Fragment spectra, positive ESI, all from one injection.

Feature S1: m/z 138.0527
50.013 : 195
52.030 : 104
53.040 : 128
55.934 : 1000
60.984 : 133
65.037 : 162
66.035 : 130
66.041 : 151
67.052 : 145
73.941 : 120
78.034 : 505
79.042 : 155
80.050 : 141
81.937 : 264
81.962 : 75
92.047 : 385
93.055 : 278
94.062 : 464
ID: Mass differences fit CO2 to 94.062, CH2O2 to 92.047. By mass alone: 66.035 C4H4N+, 53.040 C4H5+. It comes off at 5 s.

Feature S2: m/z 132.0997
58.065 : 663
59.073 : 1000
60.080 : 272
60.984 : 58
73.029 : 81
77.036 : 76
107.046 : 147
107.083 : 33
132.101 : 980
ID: Ion C6H14NO2+, likely [M+H]+ of C6H13NO2; structure open. It comes off at 6 s.
Possible structures for C6H13NO2 [M+H]+ (probability): Beta-alanine betaine, C[N+](C)(C)CCC(=O)[O-] 0.56; not listed 0.44

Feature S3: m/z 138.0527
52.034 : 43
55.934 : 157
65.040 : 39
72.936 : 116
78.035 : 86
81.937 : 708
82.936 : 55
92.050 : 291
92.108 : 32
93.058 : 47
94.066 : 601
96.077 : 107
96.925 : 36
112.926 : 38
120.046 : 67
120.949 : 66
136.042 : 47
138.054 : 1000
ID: Fragments: 94.066 C6H8N+, 92.050 C6H6N+. The ion is C7H8NO2+. It comes off at 7 s.

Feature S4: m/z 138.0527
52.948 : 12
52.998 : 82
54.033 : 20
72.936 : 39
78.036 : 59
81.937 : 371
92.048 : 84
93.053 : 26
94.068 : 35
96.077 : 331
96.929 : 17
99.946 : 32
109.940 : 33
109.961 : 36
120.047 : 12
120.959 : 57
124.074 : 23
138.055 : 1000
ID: Mass differences fit CH2O2 to 92.048. By mass alone: 54.033 C3H4N+. It comes off at 9 s.

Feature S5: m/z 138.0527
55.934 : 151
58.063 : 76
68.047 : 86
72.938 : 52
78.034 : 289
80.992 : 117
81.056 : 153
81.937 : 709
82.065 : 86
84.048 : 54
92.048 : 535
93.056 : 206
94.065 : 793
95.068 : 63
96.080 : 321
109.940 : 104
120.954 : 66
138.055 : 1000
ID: Mass differences fit CH2O2 to 92.048. Fragments: 94.065 C6H8N+, 92.048 C6H6N+, 78.034 C5H4N+. Best ion formula, uncertain: C7H8NO2+. It comes off at 9 s.

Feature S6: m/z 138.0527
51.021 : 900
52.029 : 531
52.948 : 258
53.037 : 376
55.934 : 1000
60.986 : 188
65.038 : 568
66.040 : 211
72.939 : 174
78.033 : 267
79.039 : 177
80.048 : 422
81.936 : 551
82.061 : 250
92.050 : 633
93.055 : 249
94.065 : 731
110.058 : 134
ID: Mass differences fit CO to 110.058, C2H4O2 to 78.033. Fragment formulas: 94.065 C6H8N+, 92.050 C6H6N+, 80.048 C5H6N+, 78.033 C5H4N+, 65.038 C5H5+, 53.037 C4H5+. The ion is C7H8NO2+. Some main peaks are unassigned, so the spectrum may be mixed. It comes off at 9 s.

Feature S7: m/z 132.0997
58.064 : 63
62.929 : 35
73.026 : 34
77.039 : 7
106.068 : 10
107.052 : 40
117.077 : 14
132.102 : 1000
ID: Mass differences fit C3H9N to 73.026. Ion C6H14NO2+, likely [M+H]+ of C6H13NO2; structure open. It comes off at 10 s.

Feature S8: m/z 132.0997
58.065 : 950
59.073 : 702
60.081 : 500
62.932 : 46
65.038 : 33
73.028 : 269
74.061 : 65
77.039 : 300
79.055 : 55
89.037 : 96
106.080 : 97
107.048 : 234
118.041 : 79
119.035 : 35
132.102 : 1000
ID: Ion C6H14NO2+, likely [M+H]+ of C6H13NO2; structure open. It comes off at 10 s.
Possible structures for C6H13NO2 [M+H]+ (probability): Beta-alanine betaine, C[N+](C)(C)CCC(=O)[O-] 0.55; not listed 0.45

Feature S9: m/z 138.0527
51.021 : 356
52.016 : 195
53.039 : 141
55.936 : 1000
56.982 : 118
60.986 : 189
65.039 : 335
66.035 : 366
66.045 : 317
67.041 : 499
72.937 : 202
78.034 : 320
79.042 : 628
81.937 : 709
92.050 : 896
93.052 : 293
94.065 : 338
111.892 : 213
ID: Best ion formula, uncertain: C5H9NNaO2+. A better scan would help confirm this. It comes off at 13 s.

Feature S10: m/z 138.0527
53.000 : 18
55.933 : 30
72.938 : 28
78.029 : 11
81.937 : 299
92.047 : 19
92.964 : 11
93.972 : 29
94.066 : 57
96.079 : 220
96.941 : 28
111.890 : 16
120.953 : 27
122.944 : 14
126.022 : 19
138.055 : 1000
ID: Best ion formula, uncertain: C7H8NO2+. It comes off at 15 s.

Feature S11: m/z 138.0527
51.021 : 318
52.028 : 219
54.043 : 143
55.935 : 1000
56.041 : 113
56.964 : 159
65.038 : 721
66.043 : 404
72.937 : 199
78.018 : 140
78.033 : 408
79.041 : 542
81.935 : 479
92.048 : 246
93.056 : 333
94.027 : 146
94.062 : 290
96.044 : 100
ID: Mass differences fit CO2 to 94.062, CH2O2 to 92.048, C2H4O2 to 78.033. Best ion formula, uncertain: C5H9NNaO2+. A better scan would help confirm this. It comes off at 15 s.

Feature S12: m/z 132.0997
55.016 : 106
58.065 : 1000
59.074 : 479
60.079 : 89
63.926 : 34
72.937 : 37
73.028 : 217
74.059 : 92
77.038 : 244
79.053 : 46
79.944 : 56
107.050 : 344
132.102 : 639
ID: Ion C6H14NO2+, likely [M+H]+ of C6H13NO2; structure open. It comes off at 17 s.
Possible structures for C6H13NO2 [M+H]+ (probability): Beta-alanine betaine, C[N+](C)(C)CCC(=O)[O-] 0.55; not listed 0.45

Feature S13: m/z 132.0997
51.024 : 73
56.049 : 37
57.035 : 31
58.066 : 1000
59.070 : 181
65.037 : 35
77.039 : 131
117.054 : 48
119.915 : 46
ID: Ion C6H14NO2+, likely [M+H]+ of C6H13NO2; structure open. It comes off at 17 s.
Possible structures (probability): Alanine betaine, CC(C(=O)[O-])[N+](C)(C)C as [M+H]+ 0.29; (2-methoxy-2-oxoethyl)-trimethylazanium, COC(=O)C[N+](C)(C)C as [M]+ 0.07; Beta-alanine betaine, C[N+](C)(C)CCC(=O)[O-] as [M+H]+ 0.04; (3-hydroxy-2-oxopropyl)-trimethylazanium, C[N+](C)(C)CC(=O)CO as [M]+ 0.04; not listed 0.56

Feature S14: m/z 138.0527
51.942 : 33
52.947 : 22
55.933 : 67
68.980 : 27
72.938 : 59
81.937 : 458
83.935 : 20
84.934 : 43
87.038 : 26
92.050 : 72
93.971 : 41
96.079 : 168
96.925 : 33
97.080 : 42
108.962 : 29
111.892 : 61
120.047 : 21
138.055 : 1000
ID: Best ion formula, uncertain: C7H8NO2+. It comes off at 17 s.

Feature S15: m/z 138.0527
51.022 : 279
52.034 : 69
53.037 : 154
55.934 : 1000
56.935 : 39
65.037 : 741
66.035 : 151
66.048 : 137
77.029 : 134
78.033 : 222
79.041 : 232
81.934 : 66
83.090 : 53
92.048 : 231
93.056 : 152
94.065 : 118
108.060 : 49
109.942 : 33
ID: Mass differences fit CH2O2 to 92.048, C2H4O2 to 78.033. Peaks explained: 92.048 C6H6N+, 78.033 C5H4N+, 66.035 C4H4N+, 65.037 C5H5+, 53.037 C4H5+, 51.022 C4H3+. The ion is C7H8NO2+. It comes off at 18 s.

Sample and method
Organism or sample type: Antarctic bacteria
MS platform: Agilent QTOF
Run details: treatment: sodium nitroprusside (SNP); medium: M1
Study: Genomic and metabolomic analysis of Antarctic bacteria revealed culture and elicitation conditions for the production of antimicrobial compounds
